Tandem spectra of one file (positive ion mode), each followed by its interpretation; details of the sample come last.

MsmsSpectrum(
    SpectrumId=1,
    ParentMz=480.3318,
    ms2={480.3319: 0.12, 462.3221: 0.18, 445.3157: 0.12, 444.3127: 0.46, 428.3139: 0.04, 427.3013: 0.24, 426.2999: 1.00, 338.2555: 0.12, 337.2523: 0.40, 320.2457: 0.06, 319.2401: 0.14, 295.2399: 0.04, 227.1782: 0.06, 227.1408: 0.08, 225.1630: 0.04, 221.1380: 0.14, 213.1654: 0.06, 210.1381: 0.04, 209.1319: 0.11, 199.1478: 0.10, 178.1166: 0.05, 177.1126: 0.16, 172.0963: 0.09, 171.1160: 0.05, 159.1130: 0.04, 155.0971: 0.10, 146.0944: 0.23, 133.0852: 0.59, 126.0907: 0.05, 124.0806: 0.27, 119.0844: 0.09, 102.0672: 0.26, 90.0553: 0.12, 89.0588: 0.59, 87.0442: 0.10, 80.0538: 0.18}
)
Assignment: [M+H]+ of C27H45NO6; a weak lead is Ala-CA, CC(NC(=O)CCC(C)C1CCC2C3C(O)CC4CC(O)CCC4(C)C3CC(O)C12C)C(=O)O or something close to it. Likely class: Steroids and steroid derivatives. Eluted at 4.5 min.
Annotated peaks: 480.3319 C27H46NO6+ (precursor) | 426.2999 C27H40NO3+ loss of 3 H2O | 337.2523 C24H33O+ loss of C3H13NO5 | 319.2401 C24H31+ loss of C3H15NO6 | 227.1782 C17H23+ | 227.1408 C16H19O+ | 225.1630 C17H21+ | 209.1319 C16H17+ | 199.1478 C15H19+ | 172.0963 C8H14NO3+ | 171.1160 C13H15+ | 126.0907 C7H12NO+ | 119.0844 C9H11+ | 90.0553 C3H8NO2+ | 87.0442 C4H7O2+
Candidates for C27H45NO6 [M+H]+, with the chance of each: CC(CCC(=O)NCCC(=O)O)C1CCC2C3C(O)CC4CC(O)CCC4(C)C3CC(O)C12C: 7% | Cholylsarcosine, CC(CCC(=O)N(C)CC(=O)O)C1CCC2C3C(O)CC4CC(O)CCC4(C)C3CC(O)C12C: 5% | Ala-CA, CC(NC(=O)CCC(C)C1CCC2C3C(O)CC4CC(O)CCC4(C)C3CC(O)C12C)C(=O)O: 3% | other: 85%

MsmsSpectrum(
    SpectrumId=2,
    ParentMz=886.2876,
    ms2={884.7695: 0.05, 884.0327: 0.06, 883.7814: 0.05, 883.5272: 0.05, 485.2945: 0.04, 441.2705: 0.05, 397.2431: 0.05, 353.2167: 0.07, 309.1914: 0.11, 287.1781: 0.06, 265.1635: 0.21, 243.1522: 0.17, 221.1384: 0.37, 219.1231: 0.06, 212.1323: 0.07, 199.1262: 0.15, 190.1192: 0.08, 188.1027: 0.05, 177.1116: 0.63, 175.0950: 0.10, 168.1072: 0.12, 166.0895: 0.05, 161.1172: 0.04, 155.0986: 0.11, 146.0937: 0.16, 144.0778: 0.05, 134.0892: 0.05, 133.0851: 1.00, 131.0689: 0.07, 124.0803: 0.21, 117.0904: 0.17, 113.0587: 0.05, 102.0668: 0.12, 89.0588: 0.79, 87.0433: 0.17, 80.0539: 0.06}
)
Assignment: Fragments with one fitting formula: 89.0588 C4H9O2+, 87.0433 C4H7O2+. No formula scored well. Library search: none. Eluted at 4.5 min.

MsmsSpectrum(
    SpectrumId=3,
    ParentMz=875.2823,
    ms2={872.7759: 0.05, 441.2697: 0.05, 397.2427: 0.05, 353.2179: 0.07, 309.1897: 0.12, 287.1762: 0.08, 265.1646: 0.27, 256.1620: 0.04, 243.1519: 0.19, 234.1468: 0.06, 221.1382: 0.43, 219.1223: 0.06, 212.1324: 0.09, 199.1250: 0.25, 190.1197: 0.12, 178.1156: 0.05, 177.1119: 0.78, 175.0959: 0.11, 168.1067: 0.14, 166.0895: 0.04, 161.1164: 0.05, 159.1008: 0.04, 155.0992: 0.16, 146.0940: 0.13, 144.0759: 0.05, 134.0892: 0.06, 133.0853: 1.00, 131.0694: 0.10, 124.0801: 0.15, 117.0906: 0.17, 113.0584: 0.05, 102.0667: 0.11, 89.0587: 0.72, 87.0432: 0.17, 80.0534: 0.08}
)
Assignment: Fragments with one fitting formula: 117.0906 C6H13O2+, 89.0587 C4H9O2+, 87.0432 C4H7O2+. No formula scored well. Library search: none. Eluted at 4.5 min.

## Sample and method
Organism: Homo sapiens
Mass spectrometer: maXis impact HD
Sample: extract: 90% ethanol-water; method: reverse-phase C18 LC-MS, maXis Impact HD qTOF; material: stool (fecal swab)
Title: American Gut Phase 1 - Metabolomics
